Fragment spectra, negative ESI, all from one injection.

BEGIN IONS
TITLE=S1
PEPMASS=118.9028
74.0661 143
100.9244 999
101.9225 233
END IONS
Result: Reads as inorganic or metal-containing ion. This scan alone may not settle the call. Confidence 0.78. Elutes at 1.2 min. Energy setting: 21.5.

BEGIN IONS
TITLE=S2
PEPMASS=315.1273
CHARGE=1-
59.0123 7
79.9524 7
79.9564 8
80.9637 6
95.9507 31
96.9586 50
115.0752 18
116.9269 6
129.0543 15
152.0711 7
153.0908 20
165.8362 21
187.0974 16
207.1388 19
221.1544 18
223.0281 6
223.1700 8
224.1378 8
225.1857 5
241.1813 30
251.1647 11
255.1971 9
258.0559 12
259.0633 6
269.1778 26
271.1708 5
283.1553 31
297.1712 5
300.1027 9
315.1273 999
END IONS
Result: C15H23O5S-; most likely C15H24O5S as [M-H]-. No structure assigned. Elutes at 1.2 min. Energy setting: 21.5.

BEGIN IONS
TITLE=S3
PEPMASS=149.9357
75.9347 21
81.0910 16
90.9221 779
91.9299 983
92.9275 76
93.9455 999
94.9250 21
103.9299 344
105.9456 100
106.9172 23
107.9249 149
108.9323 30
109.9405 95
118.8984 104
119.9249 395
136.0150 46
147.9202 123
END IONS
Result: Reads as inorganic or metal-containing ion. Confidence 0.80. Elutes at 1.3 min. Energy setting: 21.5.

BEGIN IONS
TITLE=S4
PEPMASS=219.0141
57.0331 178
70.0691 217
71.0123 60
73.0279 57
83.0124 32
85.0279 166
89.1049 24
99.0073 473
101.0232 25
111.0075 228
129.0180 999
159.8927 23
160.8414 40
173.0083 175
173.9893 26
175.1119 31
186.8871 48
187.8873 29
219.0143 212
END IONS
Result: Best ion formula, uncertain: C7H7O8-. Elutes at 1.2 min. Energy setting: 21.5.

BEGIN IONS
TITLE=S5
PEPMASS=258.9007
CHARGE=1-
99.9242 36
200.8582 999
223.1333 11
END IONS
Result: Reads as inorganic or metal-containing ion. This scan alone may not settle the call. Confidence 0.78. Elutes at 1.2 min. Energy setting: 21.5.

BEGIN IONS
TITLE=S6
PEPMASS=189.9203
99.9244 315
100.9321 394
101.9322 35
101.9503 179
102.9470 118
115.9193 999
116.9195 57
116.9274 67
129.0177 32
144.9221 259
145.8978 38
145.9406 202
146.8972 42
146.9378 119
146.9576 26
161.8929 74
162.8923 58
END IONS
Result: Reads as inorganic or metal-containing ion. Confidence 0.80. Elutes at 1.1 min. Energy setting: 21.5.

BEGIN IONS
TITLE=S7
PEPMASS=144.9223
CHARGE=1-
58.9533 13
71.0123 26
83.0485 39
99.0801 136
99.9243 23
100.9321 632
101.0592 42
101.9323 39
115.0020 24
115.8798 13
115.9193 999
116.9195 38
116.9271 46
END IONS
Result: Reads as inorganic or metal-containing ion. Confidence 0.80. Elutes at 1.1 min. Energy setting: 21.5.

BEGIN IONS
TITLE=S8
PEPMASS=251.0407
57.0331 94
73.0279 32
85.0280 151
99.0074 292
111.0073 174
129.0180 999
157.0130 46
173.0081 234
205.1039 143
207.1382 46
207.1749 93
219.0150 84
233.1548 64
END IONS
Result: The ion is C8H11O9-. Elutes at 1.2 min. Energy setting: 21.5.

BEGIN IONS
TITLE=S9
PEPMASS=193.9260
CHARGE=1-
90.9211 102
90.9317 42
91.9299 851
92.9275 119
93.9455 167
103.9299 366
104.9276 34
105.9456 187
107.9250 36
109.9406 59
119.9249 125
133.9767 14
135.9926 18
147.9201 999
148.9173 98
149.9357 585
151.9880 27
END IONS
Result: Reads as inorganic or metal-containing ion. Confidence 0.80. Elutes at 1.1 min. Energy setting: 21.5.

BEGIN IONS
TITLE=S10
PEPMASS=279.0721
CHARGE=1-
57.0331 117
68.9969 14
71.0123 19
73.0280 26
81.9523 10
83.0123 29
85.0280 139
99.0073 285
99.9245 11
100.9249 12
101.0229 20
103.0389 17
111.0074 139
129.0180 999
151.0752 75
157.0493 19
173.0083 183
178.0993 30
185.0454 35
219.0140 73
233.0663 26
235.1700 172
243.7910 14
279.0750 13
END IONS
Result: The ion is C10H15O9-. Elutes at 1.2 min. Energy setting: 21.5.

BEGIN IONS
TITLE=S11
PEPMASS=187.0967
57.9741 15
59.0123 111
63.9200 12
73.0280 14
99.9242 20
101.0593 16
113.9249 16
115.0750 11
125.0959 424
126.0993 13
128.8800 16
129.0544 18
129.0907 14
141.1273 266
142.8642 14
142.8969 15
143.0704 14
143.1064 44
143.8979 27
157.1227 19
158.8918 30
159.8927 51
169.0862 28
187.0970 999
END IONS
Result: The ion is C9H15O4-. The spectrum may be mixed. Elutes at 1.2 min. Energy setting: 21.5.

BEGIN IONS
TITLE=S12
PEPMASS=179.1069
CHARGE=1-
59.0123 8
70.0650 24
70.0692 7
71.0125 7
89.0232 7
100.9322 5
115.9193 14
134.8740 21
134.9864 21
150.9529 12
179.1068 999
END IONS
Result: Reads as inorganic or metal-containing ion. Confidence 0.80. Elutes at 1.2 min. Energy setting: 21.5.

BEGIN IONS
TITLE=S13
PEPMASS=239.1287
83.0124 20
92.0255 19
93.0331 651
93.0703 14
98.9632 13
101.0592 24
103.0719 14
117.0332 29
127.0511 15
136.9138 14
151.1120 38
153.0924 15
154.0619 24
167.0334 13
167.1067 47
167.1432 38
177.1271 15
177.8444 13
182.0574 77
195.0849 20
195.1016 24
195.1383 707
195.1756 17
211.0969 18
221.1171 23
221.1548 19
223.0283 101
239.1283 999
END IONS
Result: C13H19O4-; most likely C13H20O4 as [M-H]-. No structure assigned. This scan alone may not settle the call. Confidence 0.81. The spectrum may be mixed. Elutes at 1.1 min. Energy setting: 21.5.
Peak formulas, by exact mass: m/z 239.1283 C13H19O4- (precursor); m/z 195.1383 C12H19O2- (CO2 lost); m/z 182.0574 C9H10O4-•; m/z 167.1432 C11H19O- (C2O3 lost); m/z 167.1067 C10H15O2- (C3H4O2 lost); m/z 151.1120 C10H15O- (C3H4O3 lost)

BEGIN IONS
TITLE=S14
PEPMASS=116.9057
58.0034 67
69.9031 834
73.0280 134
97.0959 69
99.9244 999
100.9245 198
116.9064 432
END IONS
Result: Reads as inorganic or metal-containing ion. Confidence 0.80. Elutes at 1.2 min. Energy setting: 21.5.

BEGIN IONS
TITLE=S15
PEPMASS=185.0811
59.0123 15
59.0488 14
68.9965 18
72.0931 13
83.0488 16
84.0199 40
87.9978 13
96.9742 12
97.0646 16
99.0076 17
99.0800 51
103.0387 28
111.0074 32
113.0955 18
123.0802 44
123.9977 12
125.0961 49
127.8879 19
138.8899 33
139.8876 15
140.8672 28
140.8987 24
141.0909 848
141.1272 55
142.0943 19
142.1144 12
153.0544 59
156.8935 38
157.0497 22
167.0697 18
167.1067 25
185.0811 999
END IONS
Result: C9H13O4-; most likely C9H14O4 as [M-H]-. No structure assigned. Elutes at 1.2 min. Energy setting: 21.5.

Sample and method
Source: Solanum lycopersicum
MS platform: Thermo Q Exactive Plus Orbitrap
Sample metadata: method: C30 reversed phase, negative mode; extract: isopropanol/chloroform/methanol lipid extraction; material: roots; strain: Moneymaker; treatment: hypoxia (48 h waterlogging); chromatography: Reversed phase; Thermo Accucore C30 (150 x 2.1mm,2.6um)
Data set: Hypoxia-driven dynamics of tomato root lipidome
